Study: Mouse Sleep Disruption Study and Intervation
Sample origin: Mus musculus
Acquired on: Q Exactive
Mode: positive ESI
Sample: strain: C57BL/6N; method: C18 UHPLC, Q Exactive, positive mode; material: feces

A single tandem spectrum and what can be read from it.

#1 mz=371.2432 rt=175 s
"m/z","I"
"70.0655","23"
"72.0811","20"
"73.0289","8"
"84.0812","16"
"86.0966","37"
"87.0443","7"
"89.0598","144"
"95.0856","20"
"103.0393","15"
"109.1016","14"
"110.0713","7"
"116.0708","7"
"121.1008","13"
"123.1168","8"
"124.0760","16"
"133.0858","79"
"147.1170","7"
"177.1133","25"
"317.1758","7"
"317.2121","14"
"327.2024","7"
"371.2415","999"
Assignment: Fragments with one fitting formula: 123.1168 C9H15+, 121.1008 C9H13+, 109.1016 C8H13+, 103.0393 C4H7O3+, 95.0856 C7H11+, 89.0598 C4H9O2+, 87.0443 C4H7O2+, 86.0966 C5H12N+, 84.0812 C5H10N+, 73.0289 C3H5O2+, 72.0811 C4H10N+, 70.0655 C4H8N+. Commonly read as 89.0598 (polyethylene glycol unit), 86.0966 (leucine or isoleucine immonium), 70.0655 (proline immonium), though other structures fit. No formula scored well. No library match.
